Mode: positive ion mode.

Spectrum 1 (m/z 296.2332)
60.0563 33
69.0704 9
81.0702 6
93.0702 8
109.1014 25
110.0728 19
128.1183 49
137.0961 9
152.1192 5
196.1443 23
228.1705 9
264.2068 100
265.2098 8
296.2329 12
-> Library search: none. No formula scored well. Low-mass fragments fit 128.1183 C6H14N3+, 109.1014 C8H13+, 93.0702 C7H9+, 81.0702 C6H9+, 69.0704 C5H9+. Retention time: 182 s.

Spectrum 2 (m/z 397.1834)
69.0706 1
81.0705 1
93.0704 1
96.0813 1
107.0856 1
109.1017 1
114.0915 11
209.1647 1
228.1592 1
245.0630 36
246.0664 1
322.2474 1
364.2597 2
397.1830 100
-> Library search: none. No formula scored well. Low-mass fragments fit 114.0915 C6H12NO+. Retention time: 182 s.

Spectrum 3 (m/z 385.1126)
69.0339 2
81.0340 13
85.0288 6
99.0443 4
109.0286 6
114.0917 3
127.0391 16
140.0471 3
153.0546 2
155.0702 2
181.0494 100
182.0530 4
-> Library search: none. No formula scored well. Low-mass fragments fit 127.0391 C6H7O3+, 109.0286 C6H5O2+, 85.0288 C4H5O2+, 81.0340 C5H5O+. Retention time: 183 s.

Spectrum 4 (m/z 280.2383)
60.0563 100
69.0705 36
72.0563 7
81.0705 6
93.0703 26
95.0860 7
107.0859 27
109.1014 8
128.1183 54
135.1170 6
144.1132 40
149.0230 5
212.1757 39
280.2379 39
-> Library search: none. No formula scored well. Low-mass fragments fit 144.1132 C6H14N3O+, 128.1183 C6H14N3+, 109.1014 C8H13+, 107.0859 C8H11+, 95.0860 C7H11+, 93.0703 C7H9+, 81.0705 C6H9+, 69.0705 C5H9+. Retention time: 183 s.

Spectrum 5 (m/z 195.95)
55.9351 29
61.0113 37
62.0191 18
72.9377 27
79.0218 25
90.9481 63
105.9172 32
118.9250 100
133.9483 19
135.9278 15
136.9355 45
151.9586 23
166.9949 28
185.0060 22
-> Likely inorganic or metal-containing ion. (p = 0.80). Retention time: 184 s.

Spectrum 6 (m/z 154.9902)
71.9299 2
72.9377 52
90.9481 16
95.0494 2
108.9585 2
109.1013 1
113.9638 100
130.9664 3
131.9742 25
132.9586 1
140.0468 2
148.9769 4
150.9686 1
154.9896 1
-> Likely inorganic or metal-containing ion. (p = 0.80). Retention time: 184 s.

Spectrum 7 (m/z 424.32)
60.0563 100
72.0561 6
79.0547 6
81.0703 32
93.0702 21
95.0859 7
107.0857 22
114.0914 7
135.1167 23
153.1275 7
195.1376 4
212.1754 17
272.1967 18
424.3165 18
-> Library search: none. No formula scored well. Low-mass fragments fit 153.1275 C10H17O+, 114.0914 C6H12NO+, 107.0857 C8H11+, 95.0859 C7H11+, 93.0702 C7H9+, 81.0703 C6H9+, 79.0547 C6H7+. Retention time: 185 s.

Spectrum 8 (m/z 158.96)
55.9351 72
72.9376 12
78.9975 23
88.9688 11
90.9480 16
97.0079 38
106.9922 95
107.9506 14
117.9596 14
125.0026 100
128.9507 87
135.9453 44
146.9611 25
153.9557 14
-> Likely inorganic or metal-containing ion. (p = 0.80). Retention time: 185 s.

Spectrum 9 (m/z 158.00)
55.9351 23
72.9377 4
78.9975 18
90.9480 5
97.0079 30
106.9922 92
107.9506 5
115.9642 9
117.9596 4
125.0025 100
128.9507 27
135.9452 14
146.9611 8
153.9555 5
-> Likely inorganic or metal-containing ion. (p = 0.80). Retention time: 185 s.

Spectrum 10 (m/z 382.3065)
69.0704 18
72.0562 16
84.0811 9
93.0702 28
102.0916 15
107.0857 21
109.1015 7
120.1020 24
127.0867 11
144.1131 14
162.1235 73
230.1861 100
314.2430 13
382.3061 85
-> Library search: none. No formula scored well. Low-mass fragments fit 162.1235 C6H16N3O2+, 144.1131 C6H14N3O+, 127.0867 C6H11N2O+, 120.1020 C5H14NO2+, 109.1015 C8H13+, 107.0857 C8H11+, 102.0916 C5H12NO+, 93.0702 C7H9+, 84.0811 C5H10N+, 69.0704 C5H9+. Retention time: 186 s.

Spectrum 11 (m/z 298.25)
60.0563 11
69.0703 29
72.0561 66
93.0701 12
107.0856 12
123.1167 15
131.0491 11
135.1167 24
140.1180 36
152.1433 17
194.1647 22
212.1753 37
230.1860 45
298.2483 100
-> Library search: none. No formula scored well. Low-mass fragments fit 152.1433 C10H18N+, 140.1180 C7H14N3+, 107.0856 C8H11+, 93.0701 C7H9+, 69.0703 C5H9+. Retention time: 187 s.

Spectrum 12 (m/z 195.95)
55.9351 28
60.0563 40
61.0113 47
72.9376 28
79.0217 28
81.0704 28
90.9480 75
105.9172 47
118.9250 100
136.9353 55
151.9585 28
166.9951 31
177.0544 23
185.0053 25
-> Likely inorganic or metal-containing ion. (p = 0.80). Retention time: 187 s.

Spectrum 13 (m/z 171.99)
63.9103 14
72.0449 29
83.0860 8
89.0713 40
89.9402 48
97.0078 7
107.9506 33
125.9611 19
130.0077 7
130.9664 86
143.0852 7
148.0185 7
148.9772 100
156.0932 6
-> Likely inorganic or metal-containing ion. (p = 0.80). Retention time: 187 s.

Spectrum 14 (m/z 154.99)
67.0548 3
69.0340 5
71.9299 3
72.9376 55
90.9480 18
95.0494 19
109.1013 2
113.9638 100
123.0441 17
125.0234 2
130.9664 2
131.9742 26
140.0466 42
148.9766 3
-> Likely inorganic or metal-containing ion. (p = 0.80). Retention time: 188 s.

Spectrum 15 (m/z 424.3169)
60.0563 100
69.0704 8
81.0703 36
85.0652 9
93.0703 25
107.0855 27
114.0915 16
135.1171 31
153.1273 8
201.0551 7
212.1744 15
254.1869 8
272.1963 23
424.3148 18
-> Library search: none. No formula scored well. Low-mass fragments fit 114.0915 C6H12NO+, 107.0855 C8H11+, 93.0703 C7H9+, 85.0652 C5H9O+, 81.0703 C6H9+, 69.0704 C5H9+. Retention time: 188 s.

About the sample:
Source: Euphorbiaceae
MS platform: Q-Exactive Plus
Study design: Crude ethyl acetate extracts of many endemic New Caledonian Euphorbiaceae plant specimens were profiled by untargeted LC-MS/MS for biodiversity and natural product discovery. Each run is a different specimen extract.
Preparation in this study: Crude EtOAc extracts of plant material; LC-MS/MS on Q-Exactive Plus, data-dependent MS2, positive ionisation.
This injection: extract: ethyl acetate; method: Q-Exactive Plus, ddMS2, positive mode; setting: New Caledonia; material: plant crude extract
Data set: New Caledonian Euphorbiaceae part2
Repository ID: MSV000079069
